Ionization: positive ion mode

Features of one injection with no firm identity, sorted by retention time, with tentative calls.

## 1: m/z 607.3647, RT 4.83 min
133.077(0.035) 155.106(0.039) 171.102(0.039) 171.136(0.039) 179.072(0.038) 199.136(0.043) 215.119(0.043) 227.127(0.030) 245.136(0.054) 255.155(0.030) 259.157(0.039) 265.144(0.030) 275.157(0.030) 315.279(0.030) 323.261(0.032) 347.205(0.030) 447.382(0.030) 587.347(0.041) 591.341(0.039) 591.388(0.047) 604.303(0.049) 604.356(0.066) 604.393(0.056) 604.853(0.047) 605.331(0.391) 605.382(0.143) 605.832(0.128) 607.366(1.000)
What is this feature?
Best ion formula, uncertain: C28H56NaO12+. Another ion of the same compound would help confirm this.

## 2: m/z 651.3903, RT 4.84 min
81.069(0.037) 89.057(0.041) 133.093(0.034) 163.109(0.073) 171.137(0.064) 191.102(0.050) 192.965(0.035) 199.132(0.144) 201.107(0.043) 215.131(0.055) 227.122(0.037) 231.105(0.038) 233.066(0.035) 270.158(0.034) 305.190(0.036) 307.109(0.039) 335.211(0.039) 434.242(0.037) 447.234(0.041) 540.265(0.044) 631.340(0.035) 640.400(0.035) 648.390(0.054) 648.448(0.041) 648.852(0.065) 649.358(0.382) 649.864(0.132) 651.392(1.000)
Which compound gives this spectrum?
Best ion formula, uncertain: C36H59O8S+. A better scan would help confirm this.

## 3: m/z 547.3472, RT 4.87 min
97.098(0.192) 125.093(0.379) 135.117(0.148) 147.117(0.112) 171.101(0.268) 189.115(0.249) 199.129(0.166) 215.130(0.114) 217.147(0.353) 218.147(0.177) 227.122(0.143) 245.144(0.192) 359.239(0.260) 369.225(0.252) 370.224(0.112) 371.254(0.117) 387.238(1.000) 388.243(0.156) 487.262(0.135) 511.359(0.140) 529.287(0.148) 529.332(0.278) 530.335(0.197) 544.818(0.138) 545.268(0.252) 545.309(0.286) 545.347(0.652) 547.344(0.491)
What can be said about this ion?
Ion formula C28H51O10+; adduct and structure open. A better scan would help confirm this. Some main peaks are unassigned, so the spectrum may be mixed.

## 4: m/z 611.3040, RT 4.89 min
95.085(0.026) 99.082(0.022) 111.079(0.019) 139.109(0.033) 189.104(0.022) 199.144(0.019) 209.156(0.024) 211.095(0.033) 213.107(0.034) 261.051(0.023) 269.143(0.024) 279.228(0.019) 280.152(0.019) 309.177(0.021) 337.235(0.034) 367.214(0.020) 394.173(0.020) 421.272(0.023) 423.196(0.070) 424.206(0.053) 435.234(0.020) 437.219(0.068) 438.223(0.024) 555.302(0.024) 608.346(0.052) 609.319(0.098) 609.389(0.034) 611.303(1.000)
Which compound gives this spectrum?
Ion formula C29H48NaO12+; adduct and structure open. A better scan would help confirm this.

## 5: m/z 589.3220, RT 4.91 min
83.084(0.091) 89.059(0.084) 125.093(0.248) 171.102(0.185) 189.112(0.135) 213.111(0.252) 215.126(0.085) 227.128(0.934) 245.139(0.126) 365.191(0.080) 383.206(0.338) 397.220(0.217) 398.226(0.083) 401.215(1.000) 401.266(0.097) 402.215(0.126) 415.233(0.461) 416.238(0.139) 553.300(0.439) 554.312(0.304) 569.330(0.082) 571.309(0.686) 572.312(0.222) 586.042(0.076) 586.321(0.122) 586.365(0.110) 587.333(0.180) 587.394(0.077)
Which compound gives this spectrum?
Best ion formula, uncertain: C29H49O12+.
Assigned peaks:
89.059: C4H9O2+
171.102: C9H15O3+
189.112: C9H17O4+
213.111: C11H17O4+
227.128: C12H19O4+
245.139: C12H21O5+
383.206: C20H31O7+
397.220: C21H33O7+
401.215: C20H33O8+
415.233: C21H35O8+
553.300: C29H45O10+
571.309: C29H47O11+

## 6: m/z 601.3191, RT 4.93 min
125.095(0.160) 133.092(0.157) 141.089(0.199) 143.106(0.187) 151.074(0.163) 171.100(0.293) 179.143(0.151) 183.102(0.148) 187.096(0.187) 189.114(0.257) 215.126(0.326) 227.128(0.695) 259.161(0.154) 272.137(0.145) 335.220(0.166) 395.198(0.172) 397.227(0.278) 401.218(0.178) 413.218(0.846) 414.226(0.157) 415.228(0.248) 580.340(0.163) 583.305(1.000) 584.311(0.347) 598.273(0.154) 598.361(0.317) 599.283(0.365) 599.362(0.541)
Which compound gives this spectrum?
Best ion formula, uncertain: C30H49O12+. A better scan would help confirm this.

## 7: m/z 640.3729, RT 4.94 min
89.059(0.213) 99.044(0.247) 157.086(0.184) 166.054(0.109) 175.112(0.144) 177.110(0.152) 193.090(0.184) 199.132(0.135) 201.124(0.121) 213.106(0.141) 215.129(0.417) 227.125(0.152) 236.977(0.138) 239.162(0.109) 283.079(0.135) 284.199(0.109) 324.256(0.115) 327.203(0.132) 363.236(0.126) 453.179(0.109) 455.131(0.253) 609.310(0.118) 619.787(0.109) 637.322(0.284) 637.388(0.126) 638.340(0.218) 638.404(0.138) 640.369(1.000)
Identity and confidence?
Fragments with one fitting formula: 157.086 C8H13O3+, 89.059 C4H9O2+. Often a marker: 89.059 (polyethylene glycol unit); isomers are possible. No formula scored well. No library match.

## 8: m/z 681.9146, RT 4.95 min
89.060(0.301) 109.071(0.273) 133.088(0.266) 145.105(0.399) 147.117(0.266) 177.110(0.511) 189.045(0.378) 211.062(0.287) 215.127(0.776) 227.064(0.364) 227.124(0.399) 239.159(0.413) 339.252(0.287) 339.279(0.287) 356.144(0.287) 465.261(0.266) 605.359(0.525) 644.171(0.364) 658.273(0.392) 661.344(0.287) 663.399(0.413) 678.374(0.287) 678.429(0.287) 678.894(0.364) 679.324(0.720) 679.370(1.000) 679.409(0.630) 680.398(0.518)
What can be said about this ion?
Fragments with one fitting formula: 147.117 C11H15+, 89.060 C4H9O2+. Often a marker: 89.060 (polyethylene glycol unit); isomers are possible. No formula scored well. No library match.

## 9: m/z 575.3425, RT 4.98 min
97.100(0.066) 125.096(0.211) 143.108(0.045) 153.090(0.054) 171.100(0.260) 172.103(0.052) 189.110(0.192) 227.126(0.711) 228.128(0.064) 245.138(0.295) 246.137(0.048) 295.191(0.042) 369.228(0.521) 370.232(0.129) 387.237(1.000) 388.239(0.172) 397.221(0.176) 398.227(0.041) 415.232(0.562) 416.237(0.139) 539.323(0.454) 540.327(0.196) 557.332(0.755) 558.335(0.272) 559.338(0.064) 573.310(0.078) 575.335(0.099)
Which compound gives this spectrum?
Best ion formula, uncertain: C29H51O11+.
Assigned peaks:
97.100: C7H13+
125.096: C8H13O+
153.090: C9H13O2+
227.126: C12H19O4+
245.138: C12H21O5+
295.191: C17H27O4+
369.228: C20H33O6+
387.237: C20H35O7+
397.221: C21H33O7+
415.232: C21H35O8+
557.332: C29H49O10+
575.335: C29H51O11+ (precursor)

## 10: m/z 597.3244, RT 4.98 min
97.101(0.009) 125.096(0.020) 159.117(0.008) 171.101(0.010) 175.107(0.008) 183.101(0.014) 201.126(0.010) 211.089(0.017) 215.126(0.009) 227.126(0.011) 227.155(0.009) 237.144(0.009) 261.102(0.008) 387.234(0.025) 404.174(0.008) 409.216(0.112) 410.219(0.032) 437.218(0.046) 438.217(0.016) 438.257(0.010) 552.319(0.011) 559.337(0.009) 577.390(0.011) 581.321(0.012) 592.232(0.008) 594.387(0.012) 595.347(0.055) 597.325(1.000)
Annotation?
Ion formula C29H50NaO11+; adduct and structure open. A better scan would help confirm this.

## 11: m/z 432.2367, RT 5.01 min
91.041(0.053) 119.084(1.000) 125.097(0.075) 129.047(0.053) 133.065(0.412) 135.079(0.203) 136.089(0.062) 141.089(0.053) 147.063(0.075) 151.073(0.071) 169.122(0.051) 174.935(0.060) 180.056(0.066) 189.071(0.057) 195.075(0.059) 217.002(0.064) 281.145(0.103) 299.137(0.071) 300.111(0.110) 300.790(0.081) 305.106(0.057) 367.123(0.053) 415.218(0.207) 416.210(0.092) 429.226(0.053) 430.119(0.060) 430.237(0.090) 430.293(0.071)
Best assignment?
Ion formula C24H34NO6+; adduct and structure open. A better scan would help confirm this. Some main peaks are unassigned, so the spectrum may be mixed.

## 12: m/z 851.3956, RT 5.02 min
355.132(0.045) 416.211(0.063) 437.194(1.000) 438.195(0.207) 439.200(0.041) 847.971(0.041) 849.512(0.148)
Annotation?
Best ion formula, uncertain: C48H60NaO12+. A better scan would help confirm this.
Assigned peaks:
355.132: C24H19O3+

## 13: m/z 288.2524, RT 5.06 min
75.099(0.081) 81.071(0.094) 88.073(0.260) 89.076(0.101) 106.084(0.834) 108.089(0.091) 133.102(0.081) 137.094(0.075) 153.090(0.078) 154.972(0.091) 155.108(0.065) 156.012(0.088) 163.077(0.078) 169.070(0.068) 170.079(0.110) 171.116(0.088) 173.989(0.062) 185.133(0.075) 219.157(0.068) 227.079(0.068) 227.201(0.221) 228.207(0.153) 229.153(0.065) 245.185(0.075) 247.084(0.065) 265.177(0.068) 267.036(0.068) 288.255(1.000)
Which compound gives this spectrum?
Best ion formula, uncertain: C16H34NO3+.

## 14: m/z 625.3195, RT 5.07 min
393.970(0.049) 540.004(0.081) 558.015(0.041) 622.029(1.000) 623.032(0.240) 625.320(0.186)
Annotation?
Best ion formula, uncertain: C30H50NaO12+. Another ion of the same compound would help confirm this. Some main peaks are unassigned, so the spectrum may be mixed.

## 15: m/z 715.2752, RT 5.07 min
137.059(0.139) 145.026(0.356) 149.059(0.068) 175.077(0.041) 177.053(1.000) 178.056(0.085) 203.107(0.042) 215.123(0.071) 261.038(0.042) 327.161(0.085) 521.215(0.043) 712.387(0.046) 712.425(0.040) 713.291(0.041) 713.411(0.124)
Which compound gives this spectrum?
Ion formula C40H43O12+; adduct and structure open.

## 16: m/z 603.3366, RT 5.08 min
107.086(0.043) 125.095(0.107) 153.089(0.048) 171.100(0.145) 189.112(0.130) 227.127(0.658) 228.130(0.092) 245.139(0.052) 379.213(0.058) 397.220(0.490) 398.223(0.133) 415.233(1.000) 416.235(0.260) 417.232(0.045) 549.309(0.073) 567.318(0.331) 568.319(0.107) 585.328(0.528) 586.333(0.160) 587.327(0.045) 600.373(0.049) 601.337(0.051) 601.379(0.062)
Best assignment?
Best ion formula, uncertain: C30H51O12+.
Assigned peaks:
107.086: C8H11+
171.100: C9H15O3+
189.112: C9H17O4+
227.127: C12H19O4+
245.139: C12H21O5+
397.220: C21H33O7+
415.233: C21H35O8+
417.232: C17H37O11+
567.318: C30H47O10+
585.328: C30H49O11+

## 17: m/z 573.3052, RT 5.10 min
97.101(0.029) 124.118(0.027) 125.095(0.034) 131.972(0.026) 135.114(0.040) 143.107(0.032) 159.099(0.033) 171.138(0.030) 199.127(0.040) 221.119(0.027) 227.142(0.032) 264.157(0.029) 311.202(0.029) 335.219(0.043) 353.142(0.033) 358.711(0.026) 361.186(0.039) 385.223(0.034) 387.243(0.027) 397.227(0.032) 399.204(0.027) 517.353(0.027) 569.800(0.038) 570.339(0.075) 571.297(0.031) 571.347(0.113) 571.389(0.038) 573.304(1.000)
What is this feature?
Fragments with one fitting formula: 171.138 C10H19O2+, 143.107 C8H15O2+, 97.101 C7H13+. No formula scored well. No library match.

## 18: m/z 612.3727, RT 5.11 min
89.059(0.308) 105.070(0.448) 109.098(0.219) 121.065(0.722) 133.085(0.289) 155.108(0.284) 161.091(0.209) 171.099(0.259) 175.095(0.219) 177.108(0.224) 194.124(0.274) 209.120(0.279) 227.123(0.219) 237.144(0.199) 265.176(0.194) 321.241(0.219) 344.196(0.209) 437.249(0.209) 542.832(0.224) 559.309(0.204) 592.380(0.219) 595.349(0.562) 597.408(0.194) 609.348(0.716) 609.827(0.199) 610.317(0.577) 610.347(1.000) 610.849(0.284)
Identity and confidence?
Fragments with one fitting formula: 161.091 C6H13N2O3+, 121.065 C8H9O+, 105.070 C8H9+, 89.059 C4H9O2+. Often a marker: 89.059 (polyethylene glycol unit); isomers are possible. No formula scored well. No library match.

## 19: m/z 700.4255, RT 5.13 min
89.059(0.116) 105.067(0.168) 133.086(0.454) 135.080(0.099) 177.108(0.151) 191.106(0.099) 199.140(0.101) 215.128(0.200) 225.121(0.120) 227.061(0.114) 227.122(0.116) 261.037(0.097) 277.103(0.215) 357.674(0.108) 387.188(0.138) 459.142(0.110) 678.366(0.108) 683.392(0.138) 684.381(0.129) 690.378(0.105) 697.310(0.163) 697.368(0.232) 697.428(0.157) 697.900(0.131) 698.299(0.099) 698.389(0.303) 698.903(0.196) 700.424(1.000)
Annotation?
Best ion formula, uncertain: C36H62NO12+. Another ion of the same compound would help confirm this.
